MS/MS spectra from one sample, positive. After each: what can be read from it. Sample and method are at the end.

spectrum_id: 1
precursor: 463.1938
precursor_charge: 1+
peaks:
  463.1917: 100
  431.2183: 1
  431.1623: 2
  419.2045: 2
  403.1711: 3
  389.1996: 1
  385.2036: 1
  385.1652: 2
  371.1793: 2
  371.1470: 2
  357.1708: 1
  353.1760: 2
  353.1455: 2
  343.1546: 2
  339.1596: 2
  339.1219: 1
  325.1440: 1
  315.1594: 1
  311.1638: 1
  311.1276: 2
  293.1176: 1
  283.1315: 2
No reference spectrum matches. No confident formula. Precursor loses CO2 to 419.2045, C2H4O2 to 403.1711, C6H12O6 to 283.1315. RT 490 s.

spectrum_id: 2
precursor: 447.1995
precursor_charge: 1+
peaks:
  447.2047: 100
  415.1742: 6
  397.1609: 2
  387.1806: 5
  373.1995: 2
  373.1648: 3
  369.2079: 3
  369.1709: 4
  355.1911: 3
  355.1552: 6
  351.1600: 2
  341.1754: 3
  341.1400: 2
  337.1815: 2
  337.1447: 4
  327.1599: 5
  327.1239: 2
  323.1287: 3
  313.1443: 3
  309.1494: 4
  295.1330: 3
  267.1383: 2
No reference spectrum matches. No confident formula. Precursor loses C2H2O3 to 373.1995. RT 492 s.

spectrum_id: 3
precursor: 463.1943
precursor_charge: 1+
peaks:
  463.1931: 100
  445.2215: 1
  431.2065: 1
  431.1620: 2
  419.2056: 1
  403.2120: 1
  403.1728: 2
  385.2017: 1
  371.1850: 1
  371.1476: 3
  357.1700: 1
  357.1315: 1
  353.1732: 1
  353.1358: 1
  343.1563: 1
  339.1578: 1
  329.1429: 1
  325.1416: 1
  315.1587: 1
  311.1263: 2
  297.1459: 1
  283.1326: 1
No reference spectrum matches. No confident formula. Precursor loses C2H4O2 to 403.1728. RT 492 s.

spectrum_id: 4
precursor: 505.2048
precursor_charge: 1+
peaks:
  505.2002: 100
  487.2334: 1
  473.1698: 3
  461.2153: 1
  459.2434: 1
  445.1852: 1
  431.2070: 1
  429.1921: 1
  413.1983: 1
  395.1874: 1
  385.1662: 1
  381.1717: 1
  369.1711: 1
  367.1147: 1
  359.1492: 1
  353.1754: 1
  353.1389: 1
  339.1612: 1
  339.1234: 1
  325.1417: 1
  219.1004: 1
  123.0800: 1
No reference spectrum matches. No confident formula. Precursor loses CO2 to 461.2153, C6H12O6 to 325.1417. Small ions: 123.0800 C8H11O+. RT 492 s.

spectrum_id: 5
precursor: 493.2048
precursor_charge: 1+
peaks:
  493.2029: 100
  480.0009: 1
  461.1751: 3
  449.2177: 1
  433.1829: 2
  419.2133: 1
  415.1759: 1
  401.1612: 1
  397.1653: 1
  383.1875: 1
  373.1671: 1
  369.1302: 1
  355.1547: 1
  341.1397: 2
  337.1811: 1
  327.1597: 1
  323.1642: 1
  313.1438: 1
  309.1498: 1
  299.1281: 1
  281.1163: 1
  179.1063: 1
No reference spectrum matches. No confident formula. Precursor loses C2H4O2 to 433.1829. RT 495 s.

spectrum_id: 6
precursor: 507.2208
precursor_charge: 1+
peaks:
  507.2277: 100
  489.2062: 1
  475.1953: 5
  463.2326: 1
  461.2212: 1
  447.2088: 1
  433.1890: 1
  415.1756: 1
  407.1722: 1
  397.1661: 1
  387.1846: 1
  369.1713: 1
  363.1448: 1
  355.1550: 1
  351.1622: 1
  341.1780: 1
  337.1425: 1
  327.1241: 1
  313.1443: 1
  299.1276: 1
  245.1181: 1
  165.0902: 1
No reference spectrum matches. No confident formula. Precursor loses CH4O to 475.1953. RT 496 s.

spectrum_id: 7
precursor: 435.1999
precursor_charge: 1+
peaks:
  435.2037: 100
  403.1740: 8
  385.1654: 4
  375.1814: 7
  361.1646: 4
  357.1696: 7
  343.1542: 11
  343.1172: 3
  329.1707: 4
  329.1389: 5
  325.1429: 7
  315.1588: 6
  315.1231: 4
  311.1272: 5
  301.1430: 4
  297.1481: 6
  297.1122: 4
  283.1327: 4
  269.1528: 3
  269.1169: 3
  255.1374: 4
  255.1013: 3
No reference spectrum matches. No confident formula. Precursor loses CH4O to 403.1740, C6H12O6 to 255.1374. RT 497 s.

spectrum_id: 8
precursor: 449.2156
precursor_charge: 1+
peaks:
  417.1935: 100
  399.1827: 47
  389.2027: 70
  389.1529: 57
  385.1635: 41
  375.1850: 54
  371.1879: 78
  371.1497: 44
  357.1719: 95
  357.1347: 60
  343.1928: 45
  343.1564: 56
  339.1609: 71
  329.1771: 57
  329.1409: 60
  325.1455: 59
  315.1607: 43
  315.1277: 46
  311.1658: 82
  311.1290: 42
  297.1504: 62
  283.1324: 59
Ion formula C24H33O8+; adduct and structure open. A better scan would help confirm this. RT 500 s.

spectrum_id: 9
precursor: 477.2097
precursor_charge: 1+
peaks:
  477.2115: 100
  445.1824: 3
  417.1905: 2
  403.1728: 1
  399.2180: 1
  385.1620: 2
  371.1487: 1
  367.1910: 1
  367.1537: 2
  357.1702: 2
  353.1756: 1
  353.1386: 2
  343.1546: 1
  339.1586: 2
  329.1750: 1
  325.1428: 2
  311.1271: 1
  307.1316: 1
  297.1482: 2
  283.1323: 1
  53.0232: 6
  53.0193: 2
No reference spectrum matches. No confident formula. Precursor loses CH4O to 445.1824. RT 506 s.

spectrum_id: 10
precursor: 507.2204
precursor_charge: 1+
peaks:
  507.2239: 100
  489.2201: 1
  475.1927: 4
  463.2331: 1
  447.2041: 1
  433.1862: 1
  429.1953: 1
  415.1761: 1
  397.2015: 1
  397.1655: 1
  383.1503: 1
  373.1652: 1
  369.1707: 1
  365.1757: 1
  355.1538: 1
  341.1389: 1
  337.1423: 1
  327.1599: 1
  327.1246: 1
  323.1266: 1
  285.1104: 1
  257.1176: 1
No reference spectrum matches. No confident formula. Precursor loses CH4O to 475.1927. RT 508 s.

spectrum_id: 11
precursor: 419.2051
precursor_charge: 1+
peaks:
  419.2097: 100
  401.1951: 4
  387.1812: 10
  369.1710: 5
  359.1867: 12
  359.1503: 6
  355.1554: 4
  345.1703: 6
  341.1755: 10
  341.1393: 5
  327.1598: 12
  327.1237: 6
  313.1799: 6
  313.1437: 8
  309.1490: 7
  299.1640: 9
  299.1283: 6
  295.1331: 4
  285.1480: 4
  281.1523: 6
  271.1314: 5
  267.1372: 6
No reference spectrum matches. No confident formula. Precursor loses H2O to 401.1951. RT 510 s.

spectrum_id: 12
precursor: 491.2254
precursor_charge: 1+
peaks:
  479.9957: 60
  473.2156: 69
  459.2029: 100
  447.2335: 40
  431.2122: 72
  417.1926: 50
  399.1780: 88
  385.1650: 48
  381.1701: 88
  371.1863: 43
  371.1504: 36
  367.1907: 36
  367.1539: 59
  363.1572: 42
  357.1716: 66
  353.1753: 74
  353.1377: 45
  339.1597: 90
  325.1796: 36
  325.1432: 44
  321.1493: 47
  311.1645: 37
Ion formula probably C26H35O9+. A better scan would help confirm this. RT 512 s.

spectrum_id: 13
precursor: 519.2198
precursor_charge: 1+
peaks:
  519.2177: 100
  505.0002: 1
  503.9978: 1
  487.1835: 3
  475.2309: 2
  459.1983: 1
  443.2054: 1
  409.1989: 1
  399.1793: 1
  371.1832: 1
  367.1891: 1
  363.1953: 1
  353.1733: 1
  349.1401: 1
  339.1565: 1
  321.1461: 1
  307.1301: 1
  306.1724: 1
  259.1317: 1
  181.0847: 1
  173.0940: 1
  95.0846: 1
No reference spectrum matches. No confident formula. Precursor loses C2H4O2 to 459.1983, C6H12O6 to 339.1565. Small ions: 95.0846 C7H11+. RT 513 s.

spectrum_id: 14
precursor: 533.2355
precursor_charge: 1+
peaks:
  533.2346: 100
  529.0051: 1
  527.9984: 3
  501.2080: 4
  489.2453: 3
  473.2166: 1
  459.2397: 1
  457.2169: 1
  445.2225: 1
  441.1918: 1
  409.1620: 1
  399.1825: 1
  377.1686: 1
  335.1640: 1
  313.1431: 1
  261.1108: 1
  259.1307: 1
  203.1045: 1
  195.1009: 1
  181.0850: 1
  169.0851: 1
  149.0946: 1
Ion formula probably C26H38NaO10+. (p = 0.81). RT 522 s.
Peaks: 149.0946 C10H13O+; 169.0851 C9H13O3+; 181.0850 C10H13O3+; 195.1009 C11H15O3+; 261.1108 C15H17O4+; 313.1431 C19H21O4+; 409.1620 C24H25O6+ (loss of C2H13NaO4); 457.2169 C24H34NaO7+ (loss of C2H4O3); 473.2166 C26H33O8+ (loss of H5NaO2); 489.2453 C25H38NaO8+ (loss of CO2); 501.2080 C25H34NaO9+ (loss of CH4O); 533.2346 precursor

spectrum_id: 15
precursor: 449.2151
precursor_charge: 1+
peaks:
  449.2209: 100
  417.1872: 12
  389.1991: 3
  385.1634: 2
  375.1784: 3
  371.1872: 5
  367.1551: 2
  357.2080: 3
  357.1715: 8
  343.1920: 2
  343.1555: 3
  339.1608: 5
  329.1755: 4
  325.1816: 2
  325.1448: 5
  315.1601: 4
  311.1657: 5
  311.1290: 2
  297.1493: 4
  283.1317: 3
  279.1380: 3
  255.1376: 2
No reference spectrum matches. No confident formula. Precursor loses CH4O to 417.1872. RT 525 s.

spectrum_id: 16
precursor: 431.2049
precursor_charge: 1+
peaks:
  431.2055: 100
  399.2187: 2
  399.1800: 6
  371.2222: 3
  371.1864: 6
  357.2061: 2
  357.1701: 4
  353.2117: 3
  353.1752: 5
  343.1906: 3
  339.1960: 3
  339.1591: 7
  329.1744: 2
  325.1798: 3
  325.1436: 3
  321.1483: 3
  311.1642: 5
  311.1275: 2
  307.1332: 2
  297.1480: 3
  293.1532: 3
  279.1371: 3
Ion formula probably C24H31O7+. A better scan would help confirm this. (p = 0.89). RT 527 s.
Peaks: 279.1371 C19H19O2+ (loss of C5H12O5); 293.1532 C20H21O2+ (loss of C4H10O5); 297.1480 C19H21O3+ (loss of C5H10O4); 311.1275 C19H19O4+ (loss of C5H12O3); 311.1642 C20H23O3+ (loss of C4H8O4); 321.1483 C21H21O3+ (loss of C3H10O4); 325.1436 C20H21O4+ (loss of C4H10O3); 325.1798 C21H25O3+ (loss of C3H6O4); 329.1744 C20H25O4+ (loss of C4H6O3); 339.1591 C21H23O4+ (loss of C3H8O3); 357.2061 C22H29O4+ (loss of C2H2O3); 399.1800 C23H27O6+ (loss of CH4O); 431.2055 precursor
Candidates for C24H30O7 [M+H]+, with the chance of each: 16% COC(=O)C1CC23OC2C(=O)CCC3(C)C23OC2CC2(C)C(CCC24CCC(=O)O4)C13; 14% COC(=O)C1CC2=CC(=O)CCC2(C)C23OC2CC2(C)C(CCC24CC(O)C(=O)O4)C13; 3% COC(=O)C1CC2=COC(=O)CCC2(C)C23OC2CC2(C)C(CCC24CCC(=O)O4)C13; 3% COC(=O)C1C(O)C2=CC(=O)CCC2(C)C23OC2CC2(C)C(CCC24CCC(=O)O4)C13; 64% something else

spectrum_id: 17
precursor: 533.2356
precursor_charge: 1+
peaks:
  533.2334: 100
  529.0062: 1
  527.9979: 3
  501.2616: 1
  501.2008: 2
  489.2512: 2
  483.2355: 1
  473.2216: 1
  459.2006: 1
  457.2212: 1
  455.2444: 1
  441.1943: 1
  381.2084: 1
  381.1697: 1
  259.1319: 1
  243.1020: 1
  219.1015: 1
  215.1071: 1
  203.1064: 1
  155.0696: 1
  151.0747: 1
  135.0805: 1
Ion formula probably C26H38NaO10+. A better scan would help confirm this. RT 534 s.

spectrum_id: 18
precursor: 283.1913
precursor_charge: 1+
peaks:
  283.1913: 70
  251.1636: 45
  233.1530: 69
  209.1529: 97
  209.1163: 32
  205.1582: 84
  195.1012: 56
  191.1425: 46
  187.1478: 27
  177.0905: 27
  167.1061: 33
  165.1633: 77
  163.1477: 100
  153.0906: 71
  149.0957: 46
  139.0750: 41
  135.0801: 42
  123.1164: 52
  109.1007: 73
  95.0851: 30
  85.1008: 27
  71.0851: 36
Ion formula probably C16H27O4+. (p = 0.89). RT 549 s.
Peaks: 71.0851 C5H11+; 85.1008 C6H13+ (loss of C10H14O4); 95.0851 C7H11+ (loss of C9H16O4); 109.1007 C8H13+ (loss of C8H14O4); 123.1164 C9H15+ (loss of C7H12O4); 135.0801 C9H11O+ (loss of C7H16O3); 139.0750 C8H11O2+ (loss of C8H16O2); 149.0957 C10H13O+ (loss of C6H14O3); 153.0906 C9H13O2+ (loss of C7H14O2); 163.1477 C12H19+ (loss of C4H8O4); 165.1633 C12H21+ (loss of C4H6O4); 167.1061 C10H15O2+ (loss of C6H12O2); 187.1478 C14H19+ (loss of C2H8O4); 191.1425 C13H19O+ (loss of C3H8O3); 195.1012 C11H15O3+ (loss of C5H12O); 205.1582 C14H21O+ (loss of C2H6O3); 209.1163 C12H17O3+ (loss of C4H10O); 209.1529 C13H21O2+ (loss of C3H6O2); 233.1530 C15H21O2+ (loss of CH6O2); 251.1636 C15H23O3+ (loss of CH4O); 283.1913 precursor

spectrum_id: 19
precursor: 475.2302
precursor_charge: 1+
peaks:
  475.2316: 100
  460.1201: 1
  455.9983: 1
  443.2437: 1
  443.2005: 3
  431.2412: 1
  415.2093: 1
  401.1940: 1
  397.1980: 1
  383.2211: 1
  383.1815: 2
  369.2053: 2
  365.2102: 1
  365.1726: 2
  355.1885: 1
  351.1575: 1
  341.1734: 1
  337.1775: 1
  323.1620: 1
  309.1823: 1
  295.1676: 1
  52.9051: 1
Ion formula probably C26H35O8+. A better scan would help confirm this. (p = 0.88). RT 555 s.
Peaks: 295.1676 C20H23O2+ (loss of C6H12O6); 323.1620 C21H23O3+ (loss of C5H12O5); 337.1775 C22H25O3+ (loss of C4H10O5); 341.1734 C21H25O4+ (loss of C5H10O4); 355.1885 C22H27O4+ (loss of C4H8O4); 365.1726 C23H25O4+ (loss of C3H10O4); 365.2102 C24H29O3+ (loss of C2H6O5); 369.2053 C23H29O4+ (loss of C3H6O4); 383.2211 C24H31O4+ (loss of C2H4O4); 397.1980 C24H29O5+ (loss of C2H6O3); 401.1940 C23H29O6+ (loss of C3H6O2); 415.2093 C24H31O6+ (loss of C2H4O2); 431.2412 C25H35O6+ (loss of CO2); 475.2316 precursor
Candidates for C26H34O8 [M+H]+, with the chance of each: 6% Terreustoxin E, C=C1CC2C3(C)CCC(=O)C(C)(C)C3C(=O)C(O)C2(C)C2(C(=O)OC)C(=O)C(C)OC(=O)C12C; 5% Terretonin D, C=C1CC2C3(C)CCC(=O)C(C)(C)C3C(=O)C(O)C2(C)C2C(=O)OC(C)(C(=O)OC)C(=O)C12C; 89% something else

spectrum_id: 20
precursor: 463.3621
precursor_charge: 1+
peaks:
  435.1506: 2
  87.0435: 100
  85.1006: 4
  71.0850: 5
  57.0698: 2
Ion formula probably C25H51O7+. (p = 0.85). RT 641 s.
Peaks: 71.0850 C5H11+; 85.1006 C6H13+; 87.0435 C4H7O2+

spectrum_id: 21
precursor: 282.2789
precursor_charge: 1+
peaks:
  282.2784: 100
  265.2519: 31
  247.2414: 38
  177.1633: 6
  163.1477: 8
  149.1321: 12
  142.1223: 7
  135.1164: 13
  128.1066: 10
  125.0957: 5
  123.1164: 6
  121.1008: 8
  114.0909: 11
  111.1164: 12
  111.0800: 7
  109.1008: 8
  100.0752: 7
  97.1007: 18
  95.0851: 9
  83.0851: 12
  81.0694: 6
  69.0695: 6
A weak lead: FA 18:1 amide, C18H35NO, [M+H]+. (p = 0.51). RT 648 s.
Peaks: 69.0695 C5H9+; 81.0694 C6H9+; 83.0851 C6H11+ (loss of C12H25NO); 95.0851 C7H11+ (loss of C11H25NO); 97.1007 C7H13+ (loss of C11H23NO); 100.0752 C5H10NO+ (loss of C13H26); 109.1008 C8H13+ (loss of C10H23NO); 111.0800 C7H11O+ (loss of C11H25N); 111.1164 C8H15+ (loss of C10H21NO); 114.0909 C6H12NO+ (loss of C12H24); 121.1008 C9H13+ (loss of C9H23NO); 123.1164 C9H15+ (loss of C9H21NO); 125.0957 C8H13O+ (loss of C10H23N); 128.1066 C7H14NO+ (loss of C11H22); 135.1164 C10H15+ (loss of C8H21NO); 142.1223 C8H16NO+ (loss of C10H20); 149.1321 C11H17+ (loss of C7H19NO); 247.2414 C18H31+ (loss of H2O + NH3); 265.2519 C18H33O+ (loss of NH3); 282.2784 precursor

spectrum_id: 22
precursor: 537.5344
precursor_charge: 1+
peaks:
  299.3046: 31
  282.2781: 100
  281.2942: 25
[M+H]+ of C34H68N2O2; probably N-[2-(hexadecanoylamino)ethyl]hexadecanamide, CCCCCCCCCCCCCCCC(=O)NCCNC(=O)CCCCCCCCCCCCCCC or a near isomer. Class: Fatty Acyls. (p = 0.73). RT 656 s.
Peaks: 281.2942 C18H37N2+; 282.2781 C18H36NO+; 299.3046 C18H39N2O+
Candidates for C34H68N2O2 [M+H]+, with the chance of each: 73% N-[2-(hexadecanoylamino)ethyl]hexadecanamide, CCCCCCCCCCCCCCCC(=O)NCCNC(=O)CCCCCCCCCCCCCCC; 4% 2-hexyl-N-[2-(2-hexyldecanoylamino)ethyl]decanamide, CCCCCCCCC(CCCCCC)C(=O)NCCNC(=O)C(CCCCCC)CCCCCCCC; 23% something else

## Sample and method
Source given for the study: environmental samples
Mass spectrometer: Q Exactive
Setting: Station M, Pacific, deep water (>500 m)
Material: deep seawater dissolved organic matter
Title: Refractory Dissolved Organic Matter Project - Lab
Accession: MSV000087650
